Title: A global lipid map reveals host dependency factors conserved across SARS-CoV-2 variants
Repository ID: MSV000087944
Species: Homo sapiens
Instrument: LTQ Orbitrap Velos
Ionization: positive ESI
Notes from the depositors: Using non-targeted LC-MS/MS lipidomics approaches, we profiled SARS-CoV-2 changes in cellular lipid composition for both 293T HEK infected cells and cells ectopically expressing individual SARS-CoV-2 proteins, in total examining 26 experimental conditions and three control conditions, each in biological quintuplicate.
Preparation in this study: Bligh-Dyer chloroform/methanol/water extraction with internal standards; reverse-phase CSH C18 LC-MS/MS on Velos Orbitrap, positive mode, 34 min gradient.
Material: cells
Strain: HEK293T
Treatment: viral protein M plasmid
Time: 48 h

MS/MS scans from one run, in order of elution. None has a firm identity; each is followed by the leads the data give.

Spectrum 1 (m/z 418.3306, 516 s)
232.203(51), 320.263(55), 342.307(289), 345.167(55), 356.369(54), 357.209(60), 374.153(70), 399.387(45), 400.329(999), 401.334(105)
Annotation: Ion formula C24H45NNaO3+; adduct and structure open. Another ion of the same compound would help confirm this. Much of the strong signal is not assigned to this ion.

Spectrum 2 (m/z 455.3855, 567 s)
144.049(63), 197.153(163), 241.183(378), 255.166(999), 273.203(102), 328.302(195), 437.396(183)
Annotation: Best ion formula, uncertain: C26H51N2O4+. This scan alone may not settle the call. Much of the strong signal is not assigned to this ion.

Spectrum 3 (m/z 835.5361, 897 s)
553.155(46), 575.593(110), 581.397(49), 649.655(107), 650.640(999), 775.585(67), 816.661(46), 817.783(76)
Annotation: Best ion formula, uncertain: C48H76NaO10+. This scan alone may not settle the call. Much of the strong signal is not assigned to this ion.

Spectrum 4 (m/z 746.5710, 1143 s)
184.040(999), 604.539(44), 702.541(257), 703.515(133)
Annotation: Best ion formula, uncertain: C41H81NO8P+.
Peak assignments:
- 184.040 C11H6NO2+
Possible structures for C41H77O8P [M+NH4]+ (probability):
- CCCCCCCCC=CCCCCCCCC(=O)OCC(COP(=O)(O)OCC)OC(=O)CCCCCCCC=CCCCCCCCC (13%)
- other (87%)

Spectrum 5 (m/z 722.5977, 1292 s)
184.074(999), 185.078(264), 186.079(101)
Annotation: Candidate ion formulas, none certain: C45H82NNaO2P+ (score 0.19, explains 75%).
